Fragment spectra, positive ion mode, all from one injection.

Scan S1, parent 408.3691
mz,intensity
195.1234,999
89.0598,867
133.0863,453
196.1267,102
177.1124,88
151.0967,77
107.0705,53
[M+NH4]+ of C22H46O5; a weak lead is 2-[2-[2-(2-tetradecoxyethoxy)ethoxy]ethoxy]ethanol, CCCCCCCCCCCCCCOCCOCCOCCOCCO or something close to it. Class: Organooxygen compounds. (p = 0.64). RT = 393 s.
Candidates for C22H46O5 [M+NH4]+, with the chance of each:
2-[2-[2-(2-tetradecoxyethoxy)ethoxy]ethoxy]ethanol, CCCCCCCCCCCCCCOCCOCCOCCOCCO, p=64%
none of these, p=36%
Annotated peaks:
195.1234 = C8H19O5+
151.0967 = C6H15O4+
107.0705 = C4H11O3+

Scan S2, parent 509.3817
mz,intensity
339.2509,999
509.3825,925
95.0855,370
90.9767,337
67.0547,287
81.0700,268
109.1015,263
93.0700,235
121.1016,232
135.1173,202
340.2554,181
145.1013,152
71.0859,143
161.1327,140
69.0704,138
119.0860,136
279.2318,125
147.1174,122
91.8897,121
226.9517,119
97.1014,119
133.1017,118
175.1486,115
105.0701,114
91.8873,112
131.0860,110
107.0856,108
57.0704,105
Likely formula C28H54O6 ([M+Na]+, ion C28H54NaO6+). This ion alone may not settle the call. (p = 0.80). RT = 379 s.
Annotated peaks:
509.3825 = precursor
339.2509 = C18H36NaO4+
279.2318 = C18H31O2+
175.1486 = C13H19+
161.1327 = C12H17+
147.1174 = C11H15+
145.1013 = C11H13+
135.1173 = C10H15+
133.1017 = C10H13+
131.0860 = C10H11+
121.1016 = C9H13+
119.0860 = C9H11+
109.1015 = C8H13+
107.0856 = C8H11+
105.0701 = C8H9+
97.1014 = C7H13+
95.0855 = C7H11+
93.0700 = C7H9+
81.0700 = C6H9+
71.0859 = C5H11+
69.0704 = C5H9+
67.0547 = C5H7+
57.0704 = C4H9+

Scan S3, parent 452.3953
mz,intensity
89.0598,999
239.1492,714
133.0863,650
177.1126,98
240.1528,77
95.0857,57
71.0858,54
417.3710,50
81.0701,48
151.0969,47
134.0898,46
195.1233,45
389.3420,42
Likely CCCCCCCCCCCCCCOCCOCCOCCOCCOCCO or a close isomer (C24H50O6, [M+NH4]+). Class: Organooxygen compounds. (p = 0.73). RT = 392 s.
Candidates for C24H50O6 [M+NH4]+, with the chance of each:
CCCCCCCCCCCCCCOCCOCCOCCOCCOCCO, p=73%
none of these, p=27%
Annotated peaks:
239.1492 = C10H23O6+
195.1233 = C8H19O5+
151.0969 = C6H15O4+
95.0857 = C7H11+
81.0701 = C6H9+
71.0858 = C5H11+

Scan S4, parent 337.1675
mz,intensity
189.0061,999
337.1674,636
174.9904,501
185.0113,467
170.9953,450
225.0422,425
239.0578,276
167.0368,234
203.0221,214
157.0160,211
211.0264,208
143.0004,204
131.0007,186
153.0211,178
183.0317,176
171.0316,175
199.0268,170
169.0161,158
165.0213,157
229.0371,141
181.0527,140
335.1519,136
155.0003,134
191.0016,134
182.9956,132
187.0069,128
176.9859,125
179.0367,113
Likely metal adduct ion. (p = 0.88). RT = 394 s

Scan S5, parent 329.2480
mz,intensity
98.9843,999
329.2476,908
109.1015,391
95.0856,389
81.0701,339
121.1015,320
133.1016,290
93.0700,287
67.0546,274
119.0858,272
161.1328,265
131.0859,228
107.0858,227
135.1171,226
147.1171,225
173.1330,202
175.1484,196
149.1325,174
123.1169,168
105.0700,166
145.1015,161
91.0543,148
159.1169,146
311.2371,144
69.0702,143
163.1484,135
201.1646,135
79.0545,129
Ion formula C22H33O2+; adduct and structure open. Class: Fatty Acyls. (p = 1.00). RT = 386 s.
Annotated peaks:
329.2476 = precursor
311.2371 = C22H31O+ (H2O lost)
201.1646 = C15H21+
175.1484 = C13H19+
173.1330 = C13H17+
163.1484 = C12H19+
161.1328 = C12H17+
159.1169 = C12H15+
149.1325 = C11H17+
147.1171 = C11H15+
145.1015 = C11H13+
135.1171 = C10H15+
133.1016 = C10H13+
131.0859 = C10H11+
123.1169 = C9H15+
121.1015 = C9H13+
119.0858 = C9H11+
109.1015 = C8H13+
107.0858 = C8H11+
105.0700 = C8H9+
95.0856 = C7H11+
93.0700 = C7H9+
91.0543 = C7H7+
81.0701 = C6H9+
79.0545 = C6H7+
69.0702 = C5H9+
67.0546 = C5H7+

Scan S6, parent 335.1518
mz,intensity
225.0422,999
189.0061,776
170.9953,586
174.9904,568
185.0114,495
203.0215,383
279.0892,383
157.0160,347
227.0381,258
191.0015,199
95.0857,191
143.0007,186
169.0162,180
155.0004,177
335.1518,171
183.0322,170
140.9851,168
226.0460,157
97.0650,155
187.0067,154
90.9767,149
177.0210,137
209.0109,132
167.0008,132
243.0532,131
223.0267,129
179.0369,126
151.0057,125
Mass differences fit C4H8 to 279.0892. By mass alone: 97.0650 C6H9O+, 95.0857 C7H11+. RT = 377 s

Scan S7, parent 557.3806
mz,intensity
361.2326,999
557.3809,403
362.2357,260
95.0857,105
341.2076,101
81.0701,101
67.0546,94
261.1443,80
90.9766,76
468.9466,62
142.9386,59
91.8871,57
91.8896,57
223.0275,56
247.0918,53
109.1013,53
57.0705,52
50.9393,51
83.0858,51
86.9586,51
By mass alone: 109.1013 C8H13+, 95.0857 C7H11+, 83.0858 C6H11+, 81.0701 C6H9+, 67.0546 C5H7+. RT = 394 s

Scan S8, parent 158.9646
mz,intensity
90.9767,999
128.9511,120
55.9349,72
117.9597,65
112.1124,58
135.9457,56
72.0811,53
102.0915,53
Likely inorganic or metal-containing ion. (p = 0.80). RT = 379 s

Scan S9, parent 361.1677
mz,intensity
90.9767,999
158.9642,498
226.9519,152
Likely metal adduct ion. A better scan would help confirm this. (p = 0.85). RT = 393 s

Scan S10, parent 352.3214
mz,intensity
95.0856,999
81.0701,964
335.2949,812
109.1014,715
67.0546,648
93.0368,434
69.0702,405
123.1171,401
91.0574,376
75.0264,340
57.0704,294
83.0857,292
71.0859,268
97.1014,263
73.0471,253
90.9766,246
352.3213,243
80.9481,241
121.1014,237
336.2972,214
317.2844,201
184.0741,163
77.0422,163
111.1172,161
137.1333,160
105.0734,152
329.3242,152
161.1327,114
Likely formula C22H38O2 ([M+NH4]+, ion C22H42NO2+). Class: Fatty Acyls. (p = 0.87). RT = 380 s.
Annotated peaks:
352.3213 = precursor
335.2949 = C22H39O2+ (NH3 lost)
317.2844 = C22H37O+ (H2O + NH3 lost)
161.1327 = C12H17+
137.1333 = C10H17+
123.1171 = C9H15+
121.1014 = C9H13+
111.1172 = C8H15+
109.1014 = C8H13+
97.1014 = C7H13+
95.0856 = C7H11+
83.0857 = C6H11+
81.0701 = C6H9+
71.0859 = C5H11+
69.0702 = C5H9+
67.0546 = C5H7+
57.0704 = C4H9+

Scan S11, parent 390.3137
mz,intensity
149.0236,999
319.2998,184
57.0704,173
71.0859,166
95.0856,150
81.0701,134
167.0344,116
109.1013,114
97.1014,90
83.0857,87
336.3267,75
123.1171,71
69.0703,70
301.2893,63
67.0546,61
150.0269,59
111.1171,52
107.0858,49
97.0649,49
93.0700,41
By mass alone: 123.1171 C9H15+, 111.1171 C8H15+, 109.1013 C8H13+, 97.1014 C7H13+, 95.0856 C7H11+, 83.0857 C6H11+, 81.0701 C6H9+, 71.0859 C5H11+, 69.0703 C5H9+, 67.0546 C5H7+, 57.0704 C4H9+. RT = 389 s

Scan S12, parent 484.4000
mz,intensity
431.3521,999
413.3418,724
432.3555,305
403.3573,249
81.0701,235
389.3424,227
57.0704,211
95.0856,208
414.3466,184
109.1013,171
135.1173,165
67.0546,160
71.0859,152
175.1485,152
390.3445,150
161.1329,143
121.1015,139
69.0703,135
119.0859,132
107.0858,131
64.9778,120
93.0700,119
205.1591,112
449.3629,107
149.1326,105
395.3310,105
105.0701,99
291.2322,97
Likely formula C28H50O5 ([M+NH4]+, ion C28H54NO5+). (p = 0.83). RT = 385 s.
Annotated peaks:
449.3629 = C28H49O4+ (H2O + NH3 lost)
431.3521 = C28H47O3+ (2 H2O + NH3 lost)
413.3418 = C28H45O2+ (H9NO3 lost)
403.3573 = C27H47O2+ (CH7NO3 lost)
395.3310 = C28H43O+ (H11NO4 lost)
389.3424 = C26H45O2+ (C2H9NO3 lost)
205.1591 = C14H21O+
175.1485 = C13H19+
161.1329 = C12H17+
149.1326 = C11H17+
135.1173 = C10H15+
121.1015 = C9H13+
119.0859 = C9H11+
109.1013 = C8H13+
107.0858 = C8H11+
105.0701 = C8H9+
95.0856 = C7H11+
93.0700 = C7H9+
81.0701 = C6H9+
71.0859 = C5H11+
69.0703 = C5H9+
67.0546 = C5H7+
57.0704 = C4H9+

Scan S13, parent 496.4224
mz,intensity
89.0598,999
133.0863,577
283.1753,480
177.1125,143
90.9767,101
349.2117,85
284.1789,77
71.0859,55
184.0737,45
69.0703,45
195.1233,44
Likely formula C26H54O7 ([M+NH4]+, ion C26H58NO7+). Class: Organooxygen compounds. (p = 0.90). RT = 390 s.
Candidates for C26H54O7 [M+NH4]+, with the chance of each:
3,6,9,12,15,18-Hexaoxadotriacontan-1-ol, CCCCCCCCCCCCCCOCCOCCOCCOCCOCCOCCO, p=30%
CCCCCCCCCCCCC(C)OCCOCCOCCOCCOCCOCCO (in silico), p=7%
none of these, p=63%
Annotated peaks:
283.1753 = C12H27O7+
195.1233 = C8H19O5+
71.0859 = C5H11+
69.0703 = C5H9+

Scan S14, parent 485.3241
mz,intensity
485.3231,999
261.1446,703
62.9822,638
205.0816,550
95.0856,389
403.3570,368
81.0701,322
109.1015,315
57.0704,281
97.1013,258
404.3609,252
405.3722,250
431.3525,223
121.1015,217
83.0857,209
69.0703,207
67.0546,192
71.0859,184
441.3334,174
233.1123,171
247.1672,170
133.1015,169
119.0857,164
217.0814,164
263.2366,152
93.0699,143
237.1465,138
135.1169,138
By mass alone: 135.1169 C10H15+, 133.1015 C10H13+, 121.1015 C9H13+, 119.0857 C9H11+, 109.1015 C8H13+, 97.1013 C7H13+, 95.0856 C7H11+, 93.0699 C7H9+, 83.0857 C6H11+, 81.0701 C6H9+, 71.0859 C5H11+, 69.0703 C5H9+, 67.0546 C5H7+, 57.0704 C4H9+. RT = 394 s

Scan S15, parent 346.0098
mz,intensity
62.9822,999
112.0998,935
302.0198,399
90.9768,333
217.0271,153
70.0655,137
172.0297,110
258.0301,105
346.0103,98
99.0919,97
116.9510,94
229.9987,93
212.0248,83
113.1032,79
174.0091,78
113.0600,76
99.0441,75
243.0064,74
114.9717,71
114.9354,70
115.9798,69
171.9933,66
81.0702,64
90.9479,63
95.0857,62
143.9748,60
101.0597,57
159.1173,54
Likely iron adduct ion: FeC10H14N2O8+. A better scan would help confirm this. (p = 0.70). RT = 380 s

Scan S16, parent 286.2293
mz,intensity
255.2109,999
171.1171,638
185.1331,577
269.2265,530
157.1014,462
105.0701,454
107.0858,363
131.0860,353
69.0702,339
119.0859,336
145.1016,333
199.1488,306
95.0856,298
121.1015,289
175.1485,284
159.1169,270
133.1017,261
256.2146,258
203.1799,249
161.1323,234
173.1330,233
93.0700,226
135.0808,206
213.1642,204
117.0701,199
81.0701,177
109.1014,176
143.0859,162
By mass alone: 173.1330 C13H17+, 171.1171 C13H15+, 159.1169 C12H15+, 157.1014 C12H13+, 145.1016 C11H13+, 143.0859 C11H11+, 133.1017 C10H13+, 131.0860 C10H11+, 121.1015 C9H13+, 119.0859 C9H11+, 117.0701 C9H9+, 109.1014 C8H13+, 107.0858 C8H11+, 105.0701 C8H9+, 95.0856 C7H11+, 93.0700 C7H9+, 81.0701 C6H9+, 69.0702 C5H9+. RT = 392 s

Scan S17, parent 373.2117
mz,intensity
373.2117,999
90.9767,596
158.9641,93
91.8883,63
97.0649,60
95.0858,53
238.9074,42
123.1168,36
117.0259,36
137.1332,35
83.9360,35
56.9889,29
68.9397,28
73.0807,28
By mass alone: 137.1332 C10H17+, 123.1168 C9H15+, 97.0649 C6H9O+, 95.0858 C7H11+. RT = 389 s

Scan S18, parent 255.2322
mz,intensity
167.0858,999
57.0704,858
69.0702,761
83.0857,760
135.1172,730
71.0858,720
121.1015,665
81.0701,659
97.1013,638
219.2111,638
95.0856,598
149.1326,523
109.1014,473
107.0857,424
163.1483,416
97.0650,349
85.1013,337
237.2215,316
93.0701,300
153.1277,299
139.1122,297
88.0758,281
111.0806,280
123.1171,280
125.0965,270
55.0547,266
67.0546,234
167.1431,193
Ion formula C16H31O2+; adduct and structure open. Class: Fatty Acyls. (p = 1.00). RT = 387 s.
Annotated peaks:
237.2215 = C16H29O+ (H2O lost)
219.2111 = C16H27+ (2 H2O lost)
167.1431 = C11H19O+ (C5H12O lost)
153.1277 = C10H17O+
139.1122 = C9H15O+
135.1172 = C10H15+
125.0965 = C8H13O+
123.1171 = C9H15+
121.1015 = C9H13+
111.0806 = C7H11O+
109.1014 = C8H13+
107.0857 = C8H11+
97.1013 = C7H13+
97.0650 = C6H9O+
95.0856 = C7H11+
93.0701 = C7H9+
85.1013 = C6H13+
83.0857 = C6H11+
81.0701 = C6H9+
71.0858 = C5H11+
69.0702 = C5H9+
67.0546 = C5H7+
57.0704 = C4H9+
55.0547 = C4H7+

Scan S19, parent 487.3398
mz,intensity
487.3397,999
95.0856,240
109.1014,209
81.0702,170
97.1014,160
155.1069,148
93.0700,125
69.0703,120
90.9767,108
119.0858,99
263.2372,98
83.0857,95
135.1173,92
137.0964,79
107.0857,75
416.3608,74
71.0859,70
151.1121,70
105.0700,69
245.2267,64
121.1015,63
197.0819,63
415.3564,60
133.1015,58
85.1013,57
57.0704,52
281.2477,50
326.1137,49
Ion formula probably C28H48NaO5+. (p = 0.53). RT = 387 s.
Annotated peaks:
487.3397 = precursor
415.3564 = C26H48NaO2+ (C2O3 lost)
281.2477 = C18H33O2+
263.2372 = C18H31O+
245.2267 = C18H29+
197.0819 = C10H13O4+
155.1069 = C9H15O2+
151.1121 = C10H15O+
137.0964 = C9H13O+
135.1173 = C10H15+
133.1015 = C10H13+
121.1015 = C9H13+
119.0858 = C9H11+
109.1014 = C8H13+
107.0857 = C8H11+
105.0700 = C8H9+
97.1014 = C7H13+
95.0856 = C7H11+
93.0700 = C7H9+
85.1013 = C6H13+
83.0857 = C6H11+
81.0702 = C6H9+
71.0859 = C5H11+
69.0703 = C5H9+
57.0704 = C4H9+

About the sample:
Source: Homo sapiens
Mass spectrometer: Q Exactive
Study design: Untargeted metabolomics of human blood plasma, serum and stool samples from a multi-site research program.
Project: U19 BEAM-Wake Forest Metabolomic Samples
Keywords: Serum, Plasma, Fecal
